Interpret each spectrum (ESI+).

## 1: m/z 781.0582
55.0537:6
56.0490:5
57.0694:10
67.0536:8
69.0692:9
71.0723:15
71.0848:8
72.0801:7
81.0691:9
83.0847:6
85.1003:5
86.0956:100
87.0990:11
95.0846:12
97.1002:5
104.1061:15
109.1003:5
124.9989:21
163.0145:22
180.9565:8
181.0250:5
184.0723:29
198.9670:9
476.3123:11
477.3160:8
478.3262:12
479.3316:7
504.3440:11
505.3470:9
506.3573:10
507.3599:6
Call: Low-mass fragments fit 104.1061 C5H14NO+, 97.1002 C7H13+, 95.0846 C7H11+, 86.0956 C5H12N+, 83.0847 C6H11+, 81.0691 C6H9+, 72.0801 C4H10N+, 71.0848 C5H11+, 69.0692 C5H9+, 67.0536 C5H7+, 57.0694 C4H9+, 55.0537 C4H7+. RT 17.2 min.

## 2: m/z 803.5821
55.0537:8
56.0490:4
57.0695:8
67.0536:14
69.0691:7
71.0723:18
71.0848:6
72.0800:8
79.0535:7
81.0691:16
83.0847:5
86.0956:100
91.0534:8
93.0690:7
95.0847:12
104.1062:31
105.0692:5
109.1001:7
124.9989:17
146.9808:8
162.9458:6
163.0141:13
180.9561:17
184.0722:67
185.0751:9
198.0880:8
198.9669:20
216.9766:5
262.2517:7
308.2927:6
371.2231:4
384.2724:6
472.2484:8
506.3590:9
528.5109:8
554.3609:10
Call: Low-mass fragments fit 109.1001 C8H13+, 104.1062 C5H14NO+, 95.0847 C7H11+, 93.0690 C7H9+, 91.0534 C7H7+, 86.0956 C5H12N+, 81.0691 C6H9+, 79.0535 C6H7+, 72.0800 C4H10N+, 71.0848 C5H11+, 69.0691 C5H9+, 67.0536 C5H7+, 57.0695 C4H9+, 55.0537 C4H7+. RT 17.2 min.

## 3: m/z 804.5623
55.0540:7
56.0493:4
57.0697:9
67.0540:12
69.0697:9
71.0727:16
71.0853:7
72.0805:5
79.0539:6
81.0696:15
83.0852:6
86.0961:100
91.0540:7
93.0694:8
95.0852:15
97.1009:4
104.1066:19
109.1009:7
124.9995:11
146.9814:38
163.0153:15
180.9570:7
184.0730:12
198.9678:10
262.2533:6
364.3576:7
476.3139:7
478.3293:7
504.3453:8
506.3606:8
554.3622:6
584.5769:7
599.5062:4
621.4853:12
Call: Low-mass fragments fit 109.1009 C8H13+, 104.1066 C5H14NO+, 95.0852 C7H11+, 93.0694 C7H9+, 91.0540 C7H7+, 86.0961 C5H12N+, 83.0852 C6H11+, 81.0696 C6H9+, 79.0539 C6H7+, 72.0805 C4H10N+, 71.0853 C5H11+, 69.0697 C5H9+, 67.0540 C5H7+, 57.0697 C4H9+, 55.0540 C4H7+. RT 17.2 min.

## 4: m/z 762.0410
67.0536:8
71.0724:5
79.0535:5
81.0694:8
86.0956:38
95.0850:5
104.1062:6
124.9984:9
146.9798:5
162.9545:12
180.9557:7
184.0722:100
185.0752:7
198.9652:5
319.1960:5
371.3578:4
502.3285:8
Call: Low-mass fragments fit 104.1062 C5H14NO+, 95.0850 C7H11+, 86.0956 C5H12N+, 81.0694 C6H9+, 79.0535 C6H7+, 67.0536 C5H7+. RT 17.0 min.

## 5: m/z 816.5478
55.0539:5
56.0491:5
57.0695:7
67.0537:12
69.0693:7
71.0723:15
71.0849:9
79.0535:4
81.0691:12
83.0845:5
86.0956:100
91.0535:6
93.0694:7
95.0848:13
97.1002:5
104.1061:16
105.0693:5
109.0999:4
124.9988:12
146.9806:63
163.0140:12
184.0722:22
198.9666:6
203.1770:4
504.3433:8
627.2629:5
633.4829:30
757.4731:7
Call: C45H80NNaO8P+; most likely C45H80NO8P as [M+Na]+. No structure assigned. RT 17.1 min.
Peaks: 55.0539 C4H7+ | 56.0491 C3H6N+ | 57.0695 C4H9+ | 67.0537 C5H7+ | 69.0693 C5H9+ | 71.0849 C5H11+ | 79.0535 C6H7+ | 81.0691 C6H9+ | 83.0845 C6H11+ | 86.0956 C5H12N+ | 91.0535 C7H7+ | 93.0694 C7H9+ | 95.0848 C7H11+ | 97.1002 C7H13+ | 104.1061 C5H14NO+ | 105.0693 C8H9+ | 109.0999 C8H13+ | 146.9806 C2H5NaO4P+ | 203.1770 C15H23+ | 633.4829 C42H65O4+ (loss of C3H15NNaO4P) | 757.4731 C42H71NaO8P+ (loss of C3H9N)

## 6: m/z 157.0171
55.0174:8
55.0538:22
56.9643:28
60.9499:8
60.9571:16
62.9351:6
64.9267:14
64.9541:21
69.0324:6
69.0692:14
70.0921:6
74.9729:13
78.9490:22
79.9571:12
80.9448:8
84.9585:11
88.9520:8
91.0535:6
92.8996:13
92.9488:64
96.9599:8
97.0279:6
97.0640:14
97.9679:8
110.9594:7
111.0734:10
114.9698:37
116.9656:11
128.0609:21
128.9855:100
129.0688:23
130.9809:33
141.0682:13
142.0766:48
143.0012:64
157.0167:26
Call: Precursor loses C2H4 to 128.9855, C3H6 to 114.9698. Low-mass fragments fit 97.0279 C5H5O2+, 55.0174 C3H3O+. RT 17.8 min.

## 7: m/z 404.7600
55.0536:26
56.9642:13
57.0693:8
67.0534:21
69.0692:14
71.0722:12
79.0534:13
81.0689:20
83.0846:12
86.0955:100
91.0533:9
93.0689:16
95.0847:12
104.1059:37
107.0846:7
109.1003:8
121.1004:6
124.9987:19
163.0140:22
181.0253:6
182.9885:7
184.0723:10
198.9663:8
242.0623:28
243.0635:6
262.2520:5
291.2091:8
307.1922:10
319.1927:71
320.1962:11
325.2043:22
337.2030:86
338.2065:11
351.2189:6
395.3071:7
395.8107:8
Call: Low-mass fragments fit 121.1004 C9H13+, 109.1003 C8H13+, 107.0846 C8H11+, 104.1059 C5H14NO+, 95.0847 C7H11+, 93.0689 C7H9+, 91.0533 C7H7+, 86.0955 C5H12N+, 83.0846 C6H11+, 81.0689 C6H9+, 79.0534 C6H7+, 69.0692 C5H9+, 67.0534 C5H7+, 57.0693 C4H9+, 55.0536 C4H7+. RT 17.2 min.

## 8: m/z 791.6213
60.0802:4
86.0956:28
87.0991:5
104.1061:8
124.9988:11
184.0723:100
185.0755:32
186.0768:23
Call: Low-mass fragments fit 104.1061 C5H14NO+, 86.0956 C5H12N+. RT 17.2 min.

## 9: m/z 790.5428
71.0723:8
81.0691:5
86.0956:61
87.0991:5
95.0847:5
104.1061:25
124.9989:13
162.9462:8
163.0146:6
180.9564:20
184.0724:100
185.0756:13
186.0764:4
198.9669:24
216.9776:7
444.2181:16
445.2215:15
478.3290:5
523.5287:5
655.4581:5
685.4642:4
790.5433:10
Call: Low-mass fragments fit 104.1061 C5H14NO+, 86.0956 C5H12N+, 81.0691 C6H9+. RT 17.4 min.

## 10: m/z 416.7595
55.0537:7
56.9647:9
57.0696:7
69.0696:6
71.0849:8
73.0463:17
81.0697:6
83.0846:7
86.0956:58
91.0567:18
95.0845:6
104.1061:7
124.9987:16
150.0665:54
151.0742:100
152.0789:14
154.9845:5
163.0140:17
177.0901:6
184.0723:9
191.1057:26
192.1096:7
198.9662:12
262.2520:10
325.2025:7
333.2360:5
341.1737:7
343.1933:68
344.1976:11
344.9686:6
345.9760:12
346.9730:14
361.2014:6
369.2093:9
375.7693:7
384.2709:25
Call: Low-mass fragments fit 104.1061 C5H14NO+, 95.0845 C7H11+, 86.0956 C5H12N+, 83.0846 C6H11+, 81.0697 C6H9+, 71.0849 C5H11+, 69.0696 C5H9+, 57.0696 C4H9+, 55.0537 C4H7+. RT 17.1 min.

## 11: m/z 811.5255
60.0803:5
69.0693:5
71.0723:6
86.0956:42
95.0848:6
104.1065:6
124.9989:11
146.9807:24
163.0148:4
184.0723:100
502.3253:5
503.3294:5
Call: Low-mass fragments fit 104.1065 C5H14NO+, 95.0848 C7H11+, 86.0956 C5H12N+, 69.0693 C5H9+. RT 17.0 min.

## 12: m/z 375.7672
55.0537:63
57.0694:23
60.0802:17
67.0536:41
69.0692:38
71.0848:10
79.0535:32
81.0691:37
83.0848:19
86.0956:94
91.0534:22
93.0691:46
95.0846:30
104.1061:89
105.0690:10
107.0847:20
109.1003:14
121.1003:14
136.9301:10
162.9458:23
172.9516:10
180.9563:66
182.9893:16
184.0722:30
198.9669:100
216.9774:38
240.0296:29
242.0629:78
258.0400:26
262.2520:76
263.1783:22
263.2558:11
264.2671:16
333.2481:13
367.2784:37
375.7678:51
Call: Low-mass fragments fit 121.1003 C9H13+, 109.1003 C8H13+, 107.0847 C8H11+, 105.0690 C8H9+, 104.1061 C5H14NO+, 95.0846 C7H11+, 93.0691 C7H9+, 91.0534 C7H7+, 86.0956 C5H12N+, 83.0848 C6H11+, 81.0691 C6H9+, 79.0535 C6H7+, 71.0848 C5H11+, 69.0692 C5H9+, 67.0536 C5H7+, 60.0802 C3H10N+, 57.0694 C4H9+, 55.0537 C4H7+. RT 17.2 min.

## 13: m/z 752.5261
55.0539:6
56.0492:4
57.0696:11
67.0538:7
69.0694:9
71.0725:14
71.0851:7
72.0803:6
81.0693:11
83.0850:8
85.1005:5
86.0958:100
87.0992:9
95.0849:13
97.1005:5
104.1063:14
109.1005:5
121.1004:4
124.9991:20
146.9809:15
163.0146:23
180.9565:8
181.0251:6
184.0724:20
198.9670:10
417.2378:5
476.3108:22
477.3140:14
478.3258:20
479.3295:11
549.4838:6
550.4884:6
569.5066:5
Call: Low-mass fragments fit 109.1005 C8H13+, 104.1063 C5H14NO+, 95.0849 C7H11+, 86.0958 C5H12N+, 85.1005 C6H13+, 83.0850 C6H11+, 81.0693 C6H9+, 72.0803 C4H10N+, 71.0851 C5H11+, 69.0694 C5H9+, 67.0538 C5H7+, 57.0696 C4H9+, 55.0539 C4H7+. RT 17.2 min.

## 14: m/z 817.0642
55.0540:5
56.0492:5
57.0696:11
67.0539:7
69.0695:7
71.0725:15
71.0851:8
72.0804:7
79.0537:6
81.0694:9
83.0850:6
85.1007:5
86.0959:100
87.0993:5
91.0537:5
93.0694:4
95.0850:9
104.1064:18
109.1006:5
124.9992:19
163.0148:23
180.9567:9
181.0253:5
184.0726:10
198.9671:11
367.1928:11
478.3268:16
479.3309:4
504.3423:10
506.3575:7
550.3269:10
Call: Low-mass fragments fit 109.1006 C8H13+, 104.1064 C5H14NO+, 95.0850 C7H11+, 91.0537 C7H7+, 86.0959 C5H12N+, 83.0850 C6H11+, 81.0694 C6H9+, 79.0537 C6H7+, 72.0804 C4H10N+, 71.0851 C5H11+, 69.0695 C5H9+, 67.0539 C5H7+, 57.0696 C4H9+, 56.0492 C3H6N+, 55.0540 C4H7+. RT 17.3 min.

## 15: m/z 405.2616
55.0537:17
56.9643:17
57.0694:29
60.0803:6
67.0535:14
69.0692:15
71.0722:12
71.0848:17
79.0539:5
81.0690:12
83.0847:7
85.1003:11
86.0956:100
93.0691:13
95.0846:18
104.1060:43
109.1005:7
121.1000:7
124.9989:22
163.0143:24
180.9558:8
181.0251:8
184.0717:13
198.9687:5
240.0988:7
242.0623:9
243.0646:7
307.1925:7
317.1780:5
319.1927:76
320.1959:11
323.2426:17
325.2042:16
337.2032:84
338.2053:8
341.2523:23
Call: Low-mass fragments fit 121.1000 C9H13+, 109.1005 C8H13+, 104.1060 C5H14NO+, 95.0846 C7H11+, 93.0691 C7H9+, 86.0956 C5H12N+, 85.1003 C6H13+, 83.0847 C6H11+, 81.0690 C6H9+, 71.0848 C5H11+, 69.0692 C5H9+, 67.0535 C5H7+, 60.0803 C3H10N+, 57.0694 C4H9+, 55.0537 C4H7+. RT 17.3 min.

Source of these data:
Species: Homo sapiens
Acquired on: Orbitrap Fusion Lumos
Preparation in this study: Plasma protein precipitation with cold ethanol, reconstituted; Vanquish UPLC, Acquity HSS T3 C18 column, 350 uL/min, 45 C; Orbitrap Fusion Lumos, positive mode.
Material: plasma (NIST SRM 1950)
Method: C18 HSS T3, positive mode
Extract: cold ethanol protein precipitation
Project: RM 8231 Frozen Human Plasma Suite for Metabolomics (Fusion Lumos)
